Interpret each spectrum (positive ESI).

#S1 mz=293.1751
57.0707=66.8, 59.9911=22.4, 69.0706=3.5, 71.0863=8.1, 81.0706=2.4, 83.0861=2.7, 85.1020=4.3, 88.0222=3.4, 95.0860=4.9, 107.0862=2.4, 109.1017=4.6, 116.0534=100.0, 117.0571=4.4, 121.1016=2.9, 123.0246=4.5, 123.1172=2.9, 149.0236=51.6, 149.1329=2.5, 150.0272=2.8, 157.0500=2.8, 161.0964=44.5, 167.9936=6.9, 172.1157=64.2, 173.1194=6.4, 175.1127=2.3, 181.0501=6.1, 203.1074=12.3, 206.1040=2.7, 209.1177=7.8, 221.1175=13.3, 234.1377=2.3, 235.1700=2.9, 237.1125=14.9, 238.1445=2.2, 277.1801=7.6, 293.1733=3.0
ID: Tentative composition C17H25O4+. Estimated probability 0.78. RT 31.6 min.
Peak assignments: 293.1733 C17H25O4+ (precursor); 237.1125 C13H17O4+ loss of C4H8; 221.1175 C13H17O3+ loss of C4H8O; 209.1177 C12H17O3+ loss of C5H8O; 203.1074 C13H15O2+ loss of C4H10O2; 181.0501 C9H9O4+; 161.0964 C11H13O+; 149.0236 C8H5O3+; 109.1017 C8H13+; 95.0860 C7H11+; 85.1020 C6H13+; 71.0863 C5H11+; 57.0707 C4H9+

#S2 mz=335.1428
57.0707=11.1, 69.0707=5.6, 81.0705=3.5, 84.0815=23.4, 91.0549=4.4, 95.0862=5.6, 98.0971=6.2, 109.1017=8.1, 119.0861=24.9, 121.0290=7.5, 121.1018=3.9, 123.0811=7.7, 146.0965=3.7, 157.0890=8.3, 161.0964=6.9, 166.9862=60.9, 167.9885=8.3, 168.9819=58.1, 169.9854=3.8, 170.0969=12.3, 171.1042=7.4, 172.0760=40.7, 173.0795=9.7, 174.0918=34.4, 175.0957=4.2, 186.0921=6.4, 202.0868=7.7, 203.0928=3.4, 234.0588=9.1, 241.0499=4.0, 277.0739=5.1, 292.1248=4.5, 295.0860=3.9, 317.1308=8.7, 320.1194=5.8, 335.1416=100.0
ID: Reads as calcium adduct ion (CaC11H27N4O3S+). Estimated probability 0.53. RT 31.6 min.

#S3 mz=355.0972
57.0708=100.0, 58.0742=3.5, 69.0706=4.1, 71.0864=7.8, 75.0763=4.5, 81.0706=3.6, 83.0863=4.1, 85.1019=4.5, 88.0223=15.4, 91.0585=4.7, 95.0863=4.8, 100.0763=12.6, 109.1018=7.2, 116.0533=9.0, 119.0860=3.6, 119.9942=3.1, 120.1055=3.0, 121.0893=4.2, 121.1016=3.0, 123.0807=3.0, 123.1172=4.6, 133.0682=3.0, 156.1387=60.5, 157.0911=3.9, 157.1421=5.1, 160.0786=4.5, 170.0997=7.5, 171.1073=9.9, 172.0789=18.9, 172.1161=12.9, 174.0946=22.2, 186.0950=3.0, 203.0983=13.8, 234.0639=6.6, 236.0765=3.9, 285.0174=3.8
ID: By mass alone: 109.1018 C8H13+, 100.0763 C5H10NO+, 71.0864 C5H11+, 57.0708 C4H9+. RT 31.6 min.

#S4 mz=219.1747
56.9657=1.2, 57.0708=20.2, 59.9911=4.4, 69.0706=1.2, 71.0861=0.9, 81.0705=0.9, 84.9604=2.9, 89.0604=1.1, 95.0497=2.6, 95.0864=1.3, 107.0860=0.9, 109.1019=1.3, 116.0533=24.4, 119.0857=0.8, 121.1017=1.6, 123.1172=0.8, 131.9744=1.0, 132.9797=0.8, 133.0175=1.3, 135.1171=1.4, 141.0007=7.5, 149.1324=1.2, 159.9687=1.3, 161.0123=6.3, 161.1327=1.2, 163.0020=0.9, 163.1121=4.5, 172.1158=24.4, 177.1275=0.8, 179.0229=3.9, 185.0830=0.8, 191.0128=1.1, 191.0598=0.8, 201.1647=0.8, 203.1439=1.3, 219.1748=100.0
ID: Tentative composition C15H23O+. RT 31.7 min.

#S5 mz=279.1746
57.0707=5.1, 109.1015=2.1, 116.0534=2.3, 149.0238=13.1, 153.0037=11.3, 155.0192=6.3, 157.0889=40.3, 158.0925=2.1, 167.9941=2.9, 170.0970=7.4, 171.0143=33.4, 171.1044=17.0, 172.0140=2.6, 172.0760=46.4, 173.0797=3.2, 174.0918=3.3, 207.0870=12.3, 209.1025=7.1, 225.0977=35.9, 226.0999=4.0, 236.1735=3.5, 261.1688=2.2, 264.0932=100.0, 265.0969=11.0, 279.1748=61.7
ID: By mass alone: 57.0707 C4H9+. RT 31.7 min.

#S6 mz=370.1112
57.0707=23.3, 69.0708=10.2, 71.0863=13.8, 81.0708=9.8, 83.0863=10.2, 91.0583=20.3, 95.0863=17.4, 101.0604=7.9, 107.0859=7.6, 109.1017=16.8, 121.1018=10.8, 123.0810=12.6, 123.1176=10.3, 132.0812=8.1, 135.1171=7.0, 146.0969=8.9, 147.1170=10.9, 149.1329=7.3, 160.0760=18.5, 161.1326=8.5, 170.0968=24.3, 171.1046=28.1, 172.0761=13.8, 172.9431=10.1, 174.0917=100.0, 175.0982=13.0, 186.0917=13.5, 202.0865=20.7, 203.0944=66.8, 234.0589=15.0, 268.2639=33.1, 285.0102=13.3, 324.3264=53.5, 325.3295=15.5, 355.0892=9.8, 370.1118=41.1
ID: Tentative composition C20H20NO4S+. Estimated probability 0.56. RT 31.7 min.
Peak assignments: 370.1118 C20H20NO4S+ (precursor); 234.0589 C12H12NO2S+; 203.0944 C12H13NO2+•; 202.0865 C12H12NO2+; 186.0917 C12H12NO+; 172.0761 C11H10NO+; 160.0760 C10H10NO+; 147.1170 C11H15+; 146.0969 C10H12N+; 135.1171 C10H15+; 132.0812 C9H10N+; 123.0810 C8H11O+; 121.1018 C9H13+; 109.1017 C8H13+; 107.0859 C8H11+; 101.0604 C5H9O2+; 95.0863 C7H11+; 91.0583 C4H11S+; 83.0863 C6H11+; 81.0708 C6H9+; 71.0863 C5H11+; 69.0708 C5H9+; 57.0707 C4H9+

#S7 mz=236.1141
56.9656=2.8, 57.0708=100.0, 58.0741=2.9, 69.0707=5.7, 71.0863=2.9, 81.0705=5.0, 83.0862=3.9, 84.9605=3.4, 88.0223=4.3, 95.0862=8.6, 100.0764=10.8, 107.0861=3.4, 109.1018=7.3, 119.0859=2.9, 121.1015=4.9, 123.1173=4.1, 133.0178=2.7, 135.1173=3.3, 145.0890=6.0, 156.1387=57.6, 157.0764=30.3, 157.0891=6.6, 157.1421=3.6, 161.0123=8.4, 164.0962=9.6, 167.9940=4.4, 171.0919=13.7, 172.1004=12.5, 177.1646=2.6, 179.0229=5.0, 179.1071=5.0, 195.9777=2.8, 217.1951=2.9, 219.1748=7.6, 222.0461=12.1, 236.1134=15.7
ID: By mass alone: 100.0764 C5H10NO+, 69.0707 C5H9+, 57.0708 C4H9+. RT 31.7 min.

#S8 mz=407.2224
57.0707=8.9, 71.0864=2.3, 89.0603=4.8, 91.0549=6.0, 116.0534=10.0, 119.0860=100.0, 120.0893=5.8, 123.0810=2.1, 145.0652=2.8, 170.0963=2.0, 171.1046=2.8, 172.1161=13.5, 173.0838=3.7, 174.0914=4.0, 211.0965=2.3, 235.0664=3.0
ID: By mass alone: 119.0860 C9H11+, 91.0549 C7H7+, 57.0707 C4H9+. RT 31.7 min.

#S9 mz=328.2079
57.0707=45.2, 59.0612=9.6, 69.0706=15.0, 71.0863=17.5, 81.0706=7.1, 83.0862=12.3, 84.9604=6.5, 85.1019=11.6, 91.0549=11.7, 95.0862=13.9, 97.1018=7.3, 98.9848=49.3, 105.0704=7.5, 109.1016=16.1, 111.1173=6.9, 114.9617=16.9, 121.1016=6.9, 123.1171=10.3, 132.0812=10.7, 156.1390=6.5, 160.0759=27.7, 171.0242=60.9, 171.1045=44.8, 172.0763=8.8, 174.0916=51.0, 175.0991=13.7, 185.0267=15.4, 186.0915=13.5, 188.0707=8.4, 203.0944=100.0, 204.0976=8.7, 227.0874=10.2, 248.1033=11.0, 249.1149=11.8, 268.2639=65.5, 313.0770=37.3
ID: By mass alone: 156.1390 C9H18NO+, 132.0812 C9H10N+, 123.1171 C9H15+, 121.1016 C9H13+, 111.1173 C8H15+, 109.1016 C8H13+, 105.0704 C8H9+, 97.1018 C7H13+, 95.0862 C7H11+, 91.0549 C7H7+, 85.1019 C6H13+, 83.0862 C6H11+, 81.0706 C6H9+, 71.0863 C5H11+, 69.0706 C5H9+, 59.0612 C2H7N2+, 57.0707 C4H9+. RT 31.7 min.

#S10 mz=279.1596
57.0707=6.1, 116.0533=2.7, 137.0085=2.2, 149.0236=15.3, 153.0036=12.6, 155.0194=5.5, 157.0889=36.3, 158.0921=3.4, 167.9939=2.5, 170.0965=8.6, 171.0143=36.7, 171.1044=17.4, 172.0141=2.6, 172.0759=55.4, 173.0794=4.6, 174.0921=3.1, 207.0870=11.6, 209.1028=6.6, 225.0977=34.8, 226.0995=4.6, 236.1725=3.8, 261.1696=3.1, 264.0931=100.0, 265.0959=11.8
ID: Ion C16H23O4+, likely [M+H]+ of C16H22O4; structure open. RT 31.7 min.

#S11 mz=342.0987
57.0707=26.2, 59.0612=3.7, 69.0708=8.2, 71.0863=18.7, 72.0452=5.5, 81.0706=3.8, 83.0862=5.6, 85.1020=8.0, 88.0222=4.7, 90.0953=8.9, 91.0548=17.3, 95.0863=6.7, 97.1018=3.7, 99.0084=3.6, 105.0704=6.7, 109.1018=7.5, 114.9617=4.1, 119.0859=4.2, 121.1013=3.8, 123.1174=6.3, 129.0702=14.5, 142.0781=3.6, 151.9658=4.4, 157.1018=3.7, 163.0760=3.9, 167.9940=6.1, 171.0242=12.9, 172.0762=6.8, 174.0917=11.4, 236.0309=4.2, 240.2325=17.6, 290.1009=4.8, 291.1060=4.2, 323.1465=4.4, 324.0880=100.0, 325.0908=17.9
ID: Formula candidates: C18H16NO6+, score 0.78; C13H21NNaO6S+, score 0.17. If right, neutral C18H15NO6, [M+H]+. Assuming C18H16NO6+: assigned ions: 324.0880 C18H14NO5+, 172.0762 C11H10NO+, 129.0702 C10H9+, 119.0859 C9H11+, 105.0704 C8H9+, 91.0548 C7H7+, 72.0452 C3H6NO+, 69.0708 C5H9+, 57.0707 C4H9+. RT 31.7 min.

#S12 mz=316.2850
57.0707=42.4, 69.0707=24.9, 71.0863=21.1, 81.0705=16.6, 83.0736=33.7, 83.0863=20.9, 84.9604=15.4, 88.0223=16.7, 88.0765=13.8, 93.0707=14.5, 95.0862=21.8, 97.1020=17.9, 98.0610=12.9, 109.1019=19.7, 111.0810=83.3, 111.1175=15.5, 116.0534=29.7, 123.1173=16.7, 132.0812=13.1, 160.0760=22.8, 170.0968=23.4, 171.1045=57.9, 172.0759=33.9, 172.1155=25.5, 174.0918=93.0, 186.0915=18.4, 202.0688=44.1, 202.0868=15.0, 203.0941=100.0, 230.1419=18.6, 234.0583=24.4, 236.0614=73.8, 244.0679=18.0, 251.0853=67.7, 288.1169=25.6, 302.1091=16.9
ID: Tentative composition C18H38NO3+. RT 31.7 min.

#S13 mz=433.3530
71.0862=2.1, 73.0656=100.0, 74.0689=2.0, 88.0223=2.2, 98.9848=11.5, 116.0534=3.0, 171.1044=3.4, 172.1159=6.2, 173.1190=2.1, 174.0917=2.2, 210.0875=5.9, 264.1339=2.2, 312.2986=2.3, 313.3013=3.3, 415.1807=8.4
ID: Tentative composition C24H49O6+. Estimated probability 0.81. RT 31.7 min.
Peak assignments: 73.0656 C4H9O+

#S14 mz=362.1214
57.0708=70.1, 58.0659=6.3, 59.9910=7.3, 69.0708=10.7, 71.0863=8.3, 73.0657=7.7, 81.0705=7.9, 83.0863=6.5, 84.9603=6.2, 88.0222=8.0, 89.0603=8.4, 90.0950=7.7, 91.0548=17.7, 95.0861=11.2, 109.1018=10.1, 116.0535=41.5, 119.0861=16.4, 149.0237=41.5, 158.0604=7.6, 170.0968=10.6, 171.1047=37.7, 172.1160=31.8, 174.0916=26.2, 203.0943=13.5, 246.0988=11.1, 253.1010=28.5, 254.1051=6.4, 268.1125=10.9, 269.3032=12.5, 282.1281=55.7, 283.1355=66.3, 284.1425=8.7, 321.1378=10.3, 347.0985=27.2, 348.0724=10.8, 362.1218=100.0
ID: By mass alone: 119.0861 C9H11+, 109.1018 C8H13+, 95.0861 C7H11+, 91.0548 C7H7+, 89.0603 C4H9O2+, 83.0863 C6H11+, 81.0705 C6H9+, 73.0657 C4H9O+, 71.0863 C5H11+, 69.0708 C5H9+, 58.0659 C3H8N+, 57.0708 C4H9+. Commonly read as 91.0548 (benzyl or tropylium), though other structures fit. RT 31.7 min.

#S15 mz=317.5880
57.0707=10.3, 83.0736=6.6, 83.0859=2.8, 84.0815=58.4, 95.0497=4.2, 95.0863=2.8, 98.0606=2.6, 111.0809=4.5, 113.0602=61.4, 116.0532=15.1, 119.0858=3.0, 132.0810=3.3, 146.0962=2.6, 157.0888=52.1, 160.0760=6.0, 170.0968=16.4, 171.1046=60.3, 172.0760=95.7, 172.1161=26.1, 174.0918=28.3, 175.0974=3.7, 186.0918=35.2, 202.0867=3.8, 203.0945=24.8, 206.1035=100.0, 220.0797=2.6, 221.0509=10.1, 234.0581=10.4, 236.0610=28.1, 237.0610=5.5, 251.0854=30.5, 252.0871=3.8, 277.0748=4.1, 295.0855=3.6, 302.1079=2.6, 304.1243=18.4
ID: By mass alone: 113.0602 C6H9O2+, 84.0815 C5H10N+, 57.0707 C4H9+. Commonly read as 84.0815 (lysine or pipecolate immonium), though other structures fit. RT 31.7 min.

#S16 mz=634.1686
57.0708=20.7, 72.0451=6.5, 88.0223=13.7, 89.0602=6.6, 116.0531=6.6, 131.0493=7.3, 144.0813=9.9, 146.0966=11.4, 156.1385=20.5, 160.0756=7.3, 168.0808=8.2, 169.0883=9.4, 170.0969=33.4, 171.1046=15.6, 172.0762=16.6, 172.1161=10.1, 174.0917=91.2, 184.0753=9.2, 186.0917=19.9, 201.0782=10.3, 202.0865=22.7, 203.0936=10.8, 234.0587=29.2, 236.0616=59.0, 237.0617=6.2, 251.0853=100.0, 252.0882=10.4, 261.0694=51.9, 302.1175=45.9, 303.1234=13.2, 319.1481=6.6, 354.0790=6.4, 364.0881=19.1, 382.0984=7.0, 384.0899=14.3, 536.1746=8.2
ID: By mass alone: 146.0966 C10H12N+, 144.0813 C10H10N+, 89.0602 C4H9O2+, 72.0451 C3H6NO+, 57.0708 C4H9+. RT 31.7 min.

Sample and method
Source given for the study: environmental samples
Study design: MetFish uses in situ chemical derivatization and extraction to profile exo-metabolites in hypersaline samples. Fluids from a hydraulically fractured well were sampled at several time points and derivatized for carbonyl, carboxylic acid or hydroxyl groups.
Material: fracking fluid
Method: amino acid targeted analysis
Data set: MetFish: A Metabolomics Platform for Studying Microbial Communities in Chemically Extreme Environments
